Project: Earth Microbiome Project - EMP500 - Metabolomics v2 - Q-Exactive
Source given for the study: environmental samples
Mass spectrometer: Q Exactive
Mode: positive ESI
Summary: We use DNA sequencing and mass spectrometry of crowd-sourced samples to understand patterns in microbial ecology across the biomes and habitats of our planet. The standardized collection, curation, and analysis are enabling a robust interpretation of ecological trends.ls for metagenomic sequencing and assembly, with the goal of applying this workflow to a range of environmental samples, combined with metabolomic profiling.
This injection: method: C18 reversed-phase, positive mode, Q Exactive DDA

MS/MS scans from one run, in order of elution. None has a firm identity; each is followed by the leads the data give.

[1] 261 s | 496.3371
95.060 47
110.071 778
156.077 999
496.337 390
Candidate ion formulas, none certain: C26H46N3O6+, score 0.77. If right, neutral C26H45N3O6, [M+H]+. Assuming C26H46N3O6+: assigned ions: 156.077 C6H10N3O2+, 110.071 C5H8N3+, 95.060 C5H7N2+. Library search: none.

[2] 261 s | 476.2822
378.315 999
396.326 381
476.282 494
Ion formula probably C27H42NO4S+. This scan alone may not settle the call. (p = 0.89).
Fragment ions: 378.315 C27H40N+; 396.326 C27H42NO+; 476.282 precursor

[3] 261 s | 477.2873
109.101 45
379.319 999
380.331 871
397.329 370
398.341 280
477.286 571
Ion formula probably C27H42NO4S+. The selected precursor is its M+1 isotope peak.

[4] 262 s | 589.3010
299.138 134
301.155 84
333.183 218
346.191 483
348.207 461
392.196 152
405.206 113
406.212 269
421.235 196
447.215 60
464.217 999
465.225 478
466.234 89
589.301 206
C33H41N4O6+; most likely C33H40N4O6 as [M+H]+. No structure assigned. Class: Tetrapyrroles and derivatives. (p = 0.85).
Ranked candidates for C33H40N4O6 [M+H]+: CC=C1C(=CC2=NC(=Cc3[nH]c(CC4NC(=O)C(CC)=C4C)c(C)c3CCC(=O)O)C(CCC(=O)O)=C2C)NC(=O)C1C (in silico): 0.10; none of these: 0.90
Fragment ions: 299.138 C17H19N2O3+; 301.155 C17H21N2O3+; 333.183 C21H23N3O+•; 346.191 C22H24N3O+; 348.207 C22H26N3O+; 392.196 C23H26N3O3+; 405.206 C26H29O4+; 406.212 C24H28N3O3+; 421.235 C25H31N3O3+•; 464.217 C26H30N3O5+; 465.225 C26H31N3O5+•; 466.234 C26H32N3O5+; 589.301 precursor

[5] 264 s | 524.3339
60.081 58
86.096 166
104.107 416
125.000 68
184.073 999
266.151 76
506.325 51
C25H51NO8P+; most likely C25H50NO8P as [M+H]+. No structure assigned. Class: Glycerophospholipids. (p = 0.98).
Fragment ions: 60.081 C3H10N+; 86.096 C5H12N+; 104.107 C5H14NO+; 125.000 C2H6O4P+; 184.073 C5H15NO4P+; 266.151 C11H25NO4P+; 506.325 C25H49NO7P+

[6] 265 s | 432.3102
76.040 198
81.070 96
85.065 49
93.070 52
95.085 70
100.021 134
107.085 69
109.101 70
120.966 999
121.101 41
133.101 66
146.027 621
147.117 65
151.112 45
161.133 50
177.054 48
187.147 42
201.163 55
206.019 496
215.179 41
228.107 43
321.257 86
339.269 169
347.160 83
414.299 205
Ion formula probably C26H42NO4+. Much of the strong signal is not assigned to this ion.

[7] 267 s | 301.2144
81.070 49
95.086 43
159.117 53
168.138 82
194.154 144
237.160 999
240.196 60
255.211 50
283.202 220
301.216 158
Fragments with one fitting formula: 159.117 C12H15+. No confident formula. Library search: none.

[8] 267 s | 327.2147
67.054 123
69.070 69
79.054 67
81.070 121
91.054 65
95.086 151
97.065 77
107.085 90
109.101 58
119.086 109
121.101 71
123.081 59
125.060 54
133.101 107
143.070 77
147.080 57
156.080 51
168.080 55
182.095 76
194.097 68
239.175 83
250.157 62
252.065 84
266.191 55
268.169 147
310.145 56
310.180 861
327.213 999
Fragments with one fitting formula: 133.101 C10H13+, 119.086 C9H11+, 109.101 C8H13+, 107.085 C8H11+, 97.065 C6H9O+, 95.086 C7H11+, 91.054 C7H7+, 81.070 C6H9+, 79.054 C6H7+, 69.070 C5H9+, 67.054 C5H7+. No confident formula. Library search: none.

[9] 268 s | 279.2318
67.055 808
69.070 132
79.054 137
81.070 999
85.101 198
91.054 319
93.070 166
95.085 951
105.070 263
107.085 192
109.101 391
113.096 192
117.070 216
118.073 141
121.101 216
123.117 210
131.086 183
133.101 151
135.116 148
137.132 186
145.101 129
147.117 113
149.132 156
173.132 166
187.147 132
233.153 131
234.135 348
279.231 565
Fragments with one fitting formula: 149.132 C11H17+, 147.117 C11H15+, 137.132 C10H17+, 135.116 C10H15+, 133.101 C10H13+, 123.117 C9H15+, 113.096 C7H13O+, 109.101 C8H13+, 107.085 C8H11+, 105.070 C8H9+, 95.085 C7H11+, 93.070 C7H9+, 91.054 C7H7+, 85.101 C6H13+, 81.070 C6H9+, 79.054 C6H7+, 69.070 C5H9+, 67.055 C5H7+. Often a marker: 91.054 (benzyl or tropylium); isomers are possible. No confident formula. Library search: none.

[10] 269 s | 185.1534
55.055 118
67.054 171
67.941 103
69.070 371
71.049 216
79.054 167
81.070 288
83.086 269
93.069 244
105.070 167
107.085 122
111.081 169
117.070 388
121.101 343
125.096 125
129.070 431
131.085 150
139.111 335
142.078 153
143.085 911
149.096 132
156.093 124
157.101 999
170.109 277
C11H21O2+; most likely C11H20O2 as [M+H]+. No structure assigned.

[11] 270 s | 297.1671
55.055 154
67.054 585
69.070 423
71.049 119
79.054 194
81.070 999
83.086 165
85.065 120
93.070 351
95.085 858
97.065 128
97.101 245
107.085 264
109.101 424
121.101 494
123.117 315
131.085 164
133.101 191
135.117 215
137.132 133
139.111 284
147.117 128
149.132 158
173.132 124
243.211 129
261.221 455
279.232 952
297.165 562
Fragments with one fitting formula: 173.132 C13H17+, 147.117 C11H15+, 139.111 C9H15O+, 137.132 C10H17+, 135.117 C10H15+, 133.101 C10H13+, 131.085 C10H11+, 123.117 C9H15+, 109.101 C8H13+, 107.085 C8H11+, 97.101 C7H13+, 97.065 C6H9O+, 95.085 C7H11+, 93.070 C7H9+, 85.065 C5H9O+, 83.086 C6H11+, 81.070 C6H9+, 79.054 C6H7+, 71.049 C4H7O+, 69.070 C5H9+, 67.054 C5H7+, 55.055 C4H7+. No confident formula. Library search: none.

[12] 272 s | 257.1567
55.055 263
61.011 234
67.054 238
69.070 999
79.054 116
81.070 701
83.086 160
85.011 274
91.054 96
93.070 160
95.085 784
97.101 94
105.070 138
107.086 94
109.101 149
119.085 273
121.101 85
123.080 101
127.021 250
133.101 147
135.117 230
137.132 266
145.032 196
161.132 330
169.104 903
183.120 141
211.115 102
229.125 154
Ion formula probably C14H25O2S+. (p = 0.72).
Fragment ions: 55.055 C4H7+; 61.011 C2H5S+; 67.054 C5H7+; 69.070 C5H9+; 79.054 C6H7+; 81.070 C6H9+; 83.086 C6H11+; 85.011 C4H5S+; 91.054 C7H7+; 93.070 C7H9+; 95.085 C7H11+; 97.101 C7H13+; 105.070 C8H9+; 107.086 C8H11+; 109.101 C8H13+; 119.085 C9H11+; 123.080 C8H11O+; 127.021 C6H7OS+; 133.101 C10H13+; 135.117 C10H15+; 137.132 C10H17+; 145.032 C6H9O2S+; 161.132 C12H17+; 169.104 C10H17S+; 183.120 C11H19S+; 211.115 C12H19OS+; 229.125 C12H21O2S+

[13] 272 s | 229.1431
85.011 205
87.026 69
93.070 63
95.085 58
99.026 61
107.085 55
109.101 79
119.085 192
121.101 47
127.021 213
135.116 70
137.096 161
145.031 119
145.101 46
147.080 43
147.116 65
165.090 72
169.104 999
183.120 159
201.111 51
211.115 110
Composition C12H21O4+; not identified further. This scan alone may not settle the call. Much of the strong signal is not assigned to this ion.

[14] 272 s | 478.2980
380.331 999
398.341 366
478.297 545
Ion formula probably C27H44NO4S+. (p = 0.69).
Fragment ions: 380.331 C27H42N+; 398.341 C27H44NO+; 478.297 precursor

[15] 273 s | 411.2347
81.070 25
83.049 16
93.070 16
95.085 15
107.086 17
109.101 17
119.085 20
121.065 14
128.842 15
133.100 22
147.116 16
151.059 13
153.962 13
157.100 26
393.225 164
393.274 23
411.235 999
Ion formula probably C20H36NaO7+. Another ion of the same compound would help confirm this. (p = 0.59).
Fragment ions: 81.070 C6H9+; 83.049 C5H7O+; 93.070 C7H9+; 95.085 C7H11+; 107.086 C8H11+; 109.101 C8H13+; 119.085 C9H11+; 121.065 C8H9O+; 133.100 C10H13+; 147.116 C11H15+; 151.059 C5H11O5+; 157.100 C12H13+; 393.225 C20H34NaO6+; 411.235 precursor

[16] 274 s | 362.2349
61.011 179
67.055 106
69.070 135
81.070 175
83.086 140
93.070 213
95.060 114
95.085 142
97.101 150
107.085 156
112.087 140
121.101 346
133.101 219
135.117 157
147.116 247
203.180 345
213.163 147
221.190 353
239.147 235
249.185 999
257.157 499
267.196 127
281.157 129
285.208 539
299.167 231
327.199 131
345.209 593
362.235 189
Ion formula probably C18H36NO4S+. (p = 0.78).
Fragment ions: 61.011 C2H5S+; 67.055 C5H7+; 69.070 C5H9+; 81.070 C6H9+; 83.086 C6H11+; 93.070 C7H9+; 95.085 C7H11+; 97.101 C7H13+; 107.085 C8H11+; 133.101 C10H13+; 135.117 C10H15+; 147.116 C11H15+; 203.180 C15H23+; 213.163 C16H21+; 221.190 C15H25O+; 249.185 C16H25O2+; 257.157 C14H25O2S+; 267.196 C16H27O3+; 281.157 C16H25O2S+; 299.167 C16H27O3S+; 327.199 C18H31O3S+; 345.209 C18H33O4S+; 362.235 precursor

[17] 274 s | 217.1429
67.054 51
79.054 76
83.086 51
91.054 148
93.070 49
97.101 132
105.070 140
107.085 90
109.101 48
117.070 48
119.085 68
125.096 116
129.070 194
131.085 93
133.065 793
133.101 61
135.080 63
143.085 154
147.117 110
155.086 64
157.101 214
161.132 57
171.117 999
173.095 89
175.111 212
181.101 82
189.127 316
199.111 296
C11H21O4+; most likely C11H20O4 as [M+H]+. No structure assigned.

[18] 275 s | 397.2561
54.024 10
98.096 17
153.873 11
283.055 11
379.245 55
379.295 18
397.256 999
Precursor loses H2O to 379.245. Fragments with one fitting formula: 98.096 C6H12N+. No confident formula. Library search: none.

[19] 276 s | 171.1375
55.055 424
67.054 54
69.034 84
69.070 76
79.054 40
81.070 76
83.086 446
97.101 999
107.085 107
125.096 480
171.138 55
Tentatively the lipid FA 8:1 ethyl ester (C10H18O2, [M+H]+). (p = 0.68).
Fragment ions: 55.055 C4H7+; 67.054 C5H7+; 69.034 C4H5O+; 69.070 C5H9+; 79.054 C6H7+; 81.070 C6H9+; 83.086 C6H11+; 97.101 C7H13+; 107.085 C8H11+; 125.096 C8H13O+; 171.138 precursor
